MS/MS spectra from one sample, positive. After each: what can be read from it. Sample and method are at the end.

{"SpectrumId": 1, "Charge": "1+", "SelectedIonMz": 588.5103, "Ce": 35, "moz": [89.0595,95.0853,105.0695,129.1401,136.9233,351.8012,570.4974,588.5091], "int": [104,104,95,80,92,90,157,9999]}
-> Best ion formula, uncertain: C36H66N3O3+. (p = 0.59). RT = 504 s.
Structure candidates for C36H65N3O3 [M+H]+, most likely first: CC(=O)OC1CCC2(C)C3CCC4(C)C(CCC4C(C)CCCC(C)C)C3=CC(NCCCCNCCCN)C2(O)C1, p=0.39; CC(=O)OC1CCC2(C)C3CCC4(C)C(CCC4C(C)CCCC(C)C)C3=CC(NCCCNCCCCN)C2(O)C1, p=0.10; CC(=O)OC1CCC2(C)C3CCC4(C)C(CCC4C(C)CCCC(C)C)C3=CC(N(CCCN)CCCCN)C2(O)C1, p=0.05; other, p=0.46
Peaks: 95.0853 C7H11+; 105.0695 C8H9+; 570.4974 C36H64N3O2+ (H2O lost); 588.5091 precursor

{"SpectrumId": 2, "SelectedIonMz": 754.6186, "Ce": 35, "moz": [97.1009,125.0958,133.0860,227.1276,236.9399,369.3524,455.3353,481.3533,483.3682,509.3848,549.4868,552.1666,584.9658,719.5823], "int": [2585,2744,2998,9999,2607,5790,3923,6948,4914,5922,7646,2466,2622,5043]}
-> Best ion formula, uncertain: C44H84NO8+. (p = 0.65). RT = 509 s.
Peaks: 97.1009 C7H13+; 125.0958 C8H13O+; 227.1276 C12H19O4+; 369.3524 C27H45+; 455.3353 C26H47O6+; 481.3533 C28H49O6+; 483.3682 C28H51O6+; 509.3848 C30H53O6+; 549.4868 C35H65O4+; 719.5823 C44H79O7+ (H2O + NH3 lost)

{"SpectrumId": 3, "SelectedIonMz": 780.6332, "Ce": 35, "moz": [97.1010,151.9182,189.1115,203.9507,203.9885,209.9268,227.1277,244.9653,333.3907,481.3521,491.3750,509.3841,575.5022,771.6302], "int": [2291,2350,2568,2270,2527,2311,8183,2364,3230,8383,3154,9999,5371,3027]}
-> Best ion formula, uncertain: C46H86NO8+. RT = 508 s.
Peaks: 97.1010 C7H13+; 189.1115 C9H17O4+; 227.1277 C12H19O4+; 481.3521 C28H49O6+; 509.3841 C30H53O6+; 575.5022 C37H67O4+

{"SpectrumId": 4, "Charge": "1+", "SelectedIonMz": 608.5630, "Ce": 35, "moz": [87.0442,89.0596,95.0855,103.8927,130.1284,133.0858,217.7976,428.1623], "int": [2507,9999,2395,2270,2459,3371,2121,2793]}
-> Composition C38H74NO4+; not identified further. A better scan would help confirm this. (p = 0.94). RT = 507 s.
Peaks: 87.0442 C4H7O2+; 95.0855 C7H11+

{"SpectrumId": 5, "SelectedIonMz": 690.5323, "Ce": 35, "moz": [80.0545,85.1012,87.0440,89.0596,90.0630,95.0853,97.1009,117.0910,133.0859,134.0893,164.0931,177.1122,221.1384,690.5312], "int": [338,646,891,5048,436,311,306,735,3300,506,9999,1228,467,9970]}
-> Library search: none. No confident formula. By mass alone: 164.0931 C7H10N5+, 117.0910 C6H13O2+, 89.0596 C4H9O2+, 87.0440 C4H7O2+, 85.1012 C6H13+. Possible markers: 89.0596 (polyethylene glycol unit). The spectrum may be mixed. RT = 505 s

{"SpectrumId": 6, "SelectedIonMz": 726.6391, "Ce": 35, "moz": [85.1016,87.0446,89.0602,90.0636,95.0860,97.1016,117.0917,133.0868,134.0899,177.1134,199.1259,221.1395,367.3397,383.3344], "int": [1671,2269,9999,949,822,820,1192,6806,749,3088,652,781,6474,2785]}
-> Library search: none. No confident formula. By mass alone: 97.1016 C7H13+, 95.0860 C7H11+, 89.0602 C4H9O2+, 87.0446 C4H7O2+, 85.1016 C6H13+. Possible markers: 89.0602 (polyethylene glycol unit). The spectrum may be mixed. RT = 506 s

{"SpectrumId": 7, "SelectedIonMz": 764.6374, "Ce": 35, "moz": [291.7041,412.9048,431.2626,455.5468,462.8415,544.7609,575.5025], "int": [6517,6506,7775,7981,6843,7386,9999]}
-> Best ion formula, uncertain: C46H86NO7+. A better scan would help confirm this. RT = 510 s

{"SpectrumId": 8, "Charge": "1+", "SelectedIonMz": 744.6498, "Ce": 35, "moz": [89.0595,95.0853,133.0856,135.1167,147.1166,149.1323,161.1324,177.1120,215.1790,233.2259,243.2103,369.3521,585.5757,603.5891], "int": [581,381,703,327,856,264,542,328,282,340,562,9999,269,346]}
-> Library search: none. Tentative formulas, best first: C47H86NO5+, score 0.84. The first would be C47H82O5 as [M+NH4]+. Assuming C47H86NO5+: fragment formulas: 369.3521 C27H45+, 243.2103 C18H27+, 161.1324 C12H17+, 147.1166 C11H15+. RT = 511 s

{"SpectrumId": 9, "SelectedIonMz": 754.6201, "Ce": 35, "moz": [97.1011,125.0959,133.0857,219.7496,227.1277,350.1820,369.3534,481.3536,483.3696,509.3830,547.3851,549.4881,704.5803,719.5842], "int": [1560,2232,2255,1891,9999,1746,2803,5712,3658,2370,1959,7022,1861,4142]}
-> Best ion formula, uncertain: C44H84NO8+. (p = 0.53) The spectrum may be mixed. RT = 504 s.
Peaks: 97.1011 C7H13+; 125.0959 C8H13O+; 227.1277 C12H19O4+; 481.3536 C28H49O6+; 509.3830 C30H53O6+; 549.4881 C35H65O4+; 704.5803 C43H78NO6+ (CH6O2 lost)

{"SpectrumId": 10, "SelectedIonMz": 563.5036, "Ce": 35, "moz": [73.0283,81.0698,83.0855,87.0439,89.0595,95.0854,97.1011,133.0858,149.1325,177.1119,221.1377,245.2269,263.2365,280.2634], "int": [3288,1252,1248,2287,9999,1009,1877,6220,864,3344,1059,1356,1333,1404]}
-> Best ion formula, uncertain: C36H67O4+. (p = 0.82) The spectrum may be mixed. RT = 506 s.
Peaks: 73.0283 C3H5O2+; 81.0698 C6H9+; 83.0855 C6H11+; 87.0439 C4H7O2+; 95.0854 C7H11+; 97.1011 C7H13+; 149.1325 C11H17+; 245.2269 C18H29+; 263.2365 C18H31O+

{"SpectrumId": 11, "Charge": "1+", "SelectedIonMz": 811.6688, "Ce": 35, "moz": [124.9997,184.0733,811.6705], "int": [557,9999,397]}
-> Likely formula C47H91N2O6P ([M+H]+, ion C47H92N2O6P+). Likely class: Sphingolipids. (p = 0.88). RT = 505 s.
Peaks: 124.9997 C2H6O4P+; 184.0733 C5H15NO4P+; 811.6705 precursor

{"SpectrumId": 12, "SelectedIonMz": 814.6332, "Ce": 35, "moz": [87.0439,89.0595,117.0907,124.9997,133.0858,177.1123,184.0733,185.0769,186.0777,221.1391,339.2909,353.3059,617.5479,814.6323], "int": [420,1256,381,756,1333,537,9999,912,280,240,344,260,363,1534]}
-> Likely formula C46H88NO8P ([M+H]+, ion C46H89NO8P+). Likely class: Glycerophospholipids. (p = 0.84) The spectrum may be mixed. RT = 505 s.
Peaks: 87.0439 C4H7O2+; 124.9997 C2H6O4P+; 184.0733 C5H15NO4P+; 814.6323 precursor

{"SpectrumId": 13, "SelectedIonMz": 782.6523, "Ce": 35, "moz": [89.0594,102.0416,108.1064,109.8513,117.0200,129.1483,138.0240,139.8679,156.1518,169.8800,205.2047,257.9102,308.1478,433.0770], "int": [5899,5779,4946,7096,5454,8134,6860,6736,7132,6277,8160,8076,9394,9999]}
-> Best ion formula, uncertain: C46H88NO8+. A better scan would help confirm this. Much of the strong signal is not assigned to this ion. RT = 504 s

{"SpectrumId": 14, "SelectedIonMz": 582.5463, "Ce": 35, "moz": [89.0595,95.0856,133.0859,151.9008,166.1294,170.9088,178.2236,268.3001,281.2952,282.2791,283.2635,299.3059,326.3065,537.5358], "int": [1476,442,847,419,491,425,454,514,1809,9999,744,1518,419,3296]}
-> Best ion formula, uncertain: C36H72NO4+. (p = 0.50). RT = 506 s.
Peaks: 95.0856 C7H11+; 268.3001 C18H38N+; 282.2791 C18H36NO+; 283.2635 C18H35O2+

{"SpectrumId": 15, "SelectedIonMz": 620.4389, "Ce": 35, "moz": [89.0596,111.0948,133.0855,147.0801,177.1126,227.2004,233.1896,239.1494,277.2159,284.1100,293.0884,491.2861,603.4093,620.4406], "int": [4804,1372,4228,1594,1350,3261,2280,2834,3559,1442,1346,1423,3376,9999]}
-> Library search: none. No confident formula. By mass alone: 89.0596 C4H9O2+. Possible markers: 89.0596 (polyethylene glycol unit). RT = 509 s

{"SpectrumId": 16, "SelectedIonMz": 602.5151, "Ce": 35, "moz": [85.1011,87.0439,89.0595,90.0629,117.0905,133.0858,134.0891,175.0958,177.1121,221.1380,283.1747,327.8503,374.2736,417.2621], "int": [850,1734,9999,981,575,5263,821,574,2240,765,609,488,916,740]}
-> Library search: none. No confident formula. By mass alone: 89.0595 C4H9O2+, 87.0439 C4H7O2+, 85.1011 C6H13+. Possible markers: 89.0595 (polyethylene glycol unit). The spectrum may be mixed. RT = 507 s

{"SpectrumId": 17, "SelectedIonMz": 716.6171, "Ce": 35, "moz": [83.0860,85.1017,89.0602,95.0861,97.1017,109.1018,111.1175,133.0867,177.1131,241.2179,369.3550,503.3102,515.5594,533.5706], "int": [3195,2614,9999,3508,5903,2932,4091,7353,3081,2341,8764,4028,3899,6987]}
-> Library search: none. No confident formula. By mass alone: 97.1017 C7H13+, 89.0602 C4H9O2+, 85.1017 C6H13+, 83.0860 C6H11+. Possible markers: 89.0602 (polyethylene glycol unit). RT = 507 s

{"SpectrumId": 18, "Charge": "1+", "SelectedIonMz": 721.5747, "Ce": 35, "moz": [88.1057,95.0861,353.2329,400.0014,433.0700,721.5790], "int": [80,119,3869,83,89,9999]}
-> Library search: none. Tentative formulas, best first: C40H82O8P+, score 0.56. The first would be C40H81O8P as [M+H]+. RT = 510 s

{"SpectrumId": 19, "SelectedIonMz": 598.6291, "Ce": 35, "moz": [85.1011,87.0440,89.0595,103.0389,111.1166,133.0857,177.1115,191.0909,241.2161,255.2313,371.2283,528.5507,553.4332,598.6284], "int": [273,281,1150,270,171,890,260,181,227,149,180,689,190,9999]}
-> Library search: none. No confident formula. By mass alone: 111.1166 C8H15+, 103.0389 C4H7O3+, 89.0595 C4H9O2+, 87.0440 C4H7O2+, 85.1011 C6H13+. Possible markers: 89.0595 (polyethylene glycol unit). The spectrum may be mixed. RT = 503 s

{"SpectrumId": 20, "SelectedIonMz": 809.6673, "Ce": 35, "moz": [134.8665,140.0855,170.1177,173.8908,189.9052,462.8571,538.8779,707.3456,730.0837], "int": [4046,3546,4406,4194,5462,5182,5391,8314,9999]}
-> Best ion formula, uncertain: C48H90NO8+. What was isolated is the M+1 isotope of that ion. RT = 508 s

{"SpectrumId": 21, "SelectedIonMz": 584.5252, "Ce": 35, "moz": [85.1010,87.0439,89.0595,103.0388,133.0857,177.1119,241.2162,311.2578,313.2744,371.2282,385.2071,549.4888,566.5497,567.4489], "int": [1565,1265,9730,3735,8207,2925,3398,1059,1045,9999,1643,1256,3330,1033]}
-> Composition C35H70NO5+; not identified further. Likely class: Glycerolipids. (p = 0.91) The spectrum may be mixed. RT = 507 s.
Peaks: 85.1010 C6H13+; 87.0439 C4H7O2+; 103.0388 C4H7O3+; 241.2162 C15H29O2+; 311.2578 C19H35O3+; 313.2744 C19H37O3+; 549.4888 C35H65O4+ (H2O + NH3 lost)

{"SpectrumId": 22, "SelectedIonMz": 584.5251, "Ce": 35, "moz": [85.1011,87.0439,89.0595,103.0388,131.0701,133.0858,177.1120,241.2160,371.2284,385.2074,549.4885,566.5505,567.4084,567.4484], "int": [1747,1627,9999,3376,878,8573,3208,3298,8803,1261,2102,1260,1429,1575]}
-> Best ion formula, uncertain: C35H70NO5+. The spectrum may be mixed. RT = 504 s.
Peaks: 85.1011 C6H13+; 87.0439 C4H7O2+; 103.0388 C4H7O3+; 131.0701 C6H11O3+; 241.2160 C15H29O2+; 549.4885 C35H65O4+ (H2O + NH3 lost)

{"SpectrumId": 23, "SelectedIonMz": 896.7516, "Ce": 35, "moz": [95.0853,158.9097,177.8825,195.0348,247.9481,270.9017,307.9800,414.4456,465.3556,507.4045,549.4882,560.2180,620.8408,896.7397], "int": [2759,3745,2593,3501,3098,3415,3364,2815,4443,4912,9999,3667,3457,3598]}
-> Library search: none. No confident formula. By mass alone: 95.0853 C7H11+. RT = 510 s

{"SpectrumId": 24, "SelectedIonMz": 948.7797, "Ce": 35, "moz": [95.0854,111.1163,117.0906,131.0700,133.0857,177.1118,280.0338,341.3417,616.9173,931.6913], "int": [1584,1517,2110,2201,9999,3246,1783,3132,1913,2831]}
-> Best ion formula, uncertain: C57H104NO9+. The spectrum may be mixed. RT = 506 s

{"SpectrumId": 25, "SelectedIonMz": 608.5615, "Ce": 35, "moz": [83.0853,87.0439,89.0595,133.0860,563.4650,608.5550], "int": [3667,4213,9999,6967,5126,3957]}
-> Composition C38H74NO4+; not identified further. A better scan would help confirm this. (p = 0.94). RT = 504 s.
Peaks: 83.0853 C6H11+; 87.0439 C4H7O2+; 608.5550 precursor

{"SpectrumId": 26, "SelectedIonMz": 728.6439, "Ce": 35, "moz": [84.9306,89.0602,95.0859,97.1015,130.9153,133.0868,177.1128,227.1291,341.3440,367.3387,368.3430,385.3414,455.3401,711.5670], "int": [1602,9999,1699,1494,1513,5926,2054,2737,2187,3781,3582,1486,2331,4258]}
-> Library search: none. No confident formula. By mass alone: 97.1015 C7H13+, 95.0859 C7H11+, 89.0602 C4H9O2+. Possible markers: 89.0602 (polyethylene glycol unit). RT = 503 s

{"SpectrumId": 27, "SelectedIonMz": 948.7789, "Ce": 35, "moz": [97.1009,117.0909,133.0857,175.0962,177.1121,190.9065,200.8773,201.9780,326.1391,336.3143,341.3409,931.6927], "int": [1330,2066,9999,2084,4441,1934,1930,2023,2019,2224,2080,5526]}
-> Best ion formula, uncertain: C57H104NO9+. What was isolated is the M+2 isotope of that ion. (p = 0.66). RT = 510 s

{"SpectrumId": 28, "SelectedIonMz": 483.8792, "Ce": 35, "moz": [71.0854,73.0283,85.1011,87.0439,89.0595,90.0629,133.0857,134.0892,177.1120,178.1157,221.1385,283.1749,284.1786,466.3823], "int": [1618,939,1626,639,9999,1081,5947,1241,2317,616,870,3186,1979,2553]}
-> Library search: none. No confident formula. By mass alone: 89.0595 C4H9O2+, 87.0439 C4H7O2+, 85.1011 C6H13+, 73.0283 C3H5O2+, 71.0854 C5H11+. Possible markers: 89.0595 (polyethylene glycol unit). The spectrum may be mixed. RT = 507 s

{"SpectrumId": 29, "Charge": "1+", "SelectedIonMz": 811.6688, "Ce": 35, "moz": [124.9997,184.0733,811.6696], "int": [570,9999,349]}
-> Likely formula C47H91N2O6P ([M+H]+, ion C47H92N2O6P+). Likely class: Sphingolipids. (p = 0.89). RT = 509 s.
Peaks: 124.9997 C2H6O4P+; 184.0733 C5H15NO4P+; 811.6696 precursor

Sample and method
Source: Homo sapiens
Instrument: Obitrap ID-X Tribrid
Decomposition stage: Skeletonised
Method: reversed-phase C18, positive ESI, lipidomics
Time: 834 days post-mortem
Clinical group: deceased body donor
Material: tibial bone
Project: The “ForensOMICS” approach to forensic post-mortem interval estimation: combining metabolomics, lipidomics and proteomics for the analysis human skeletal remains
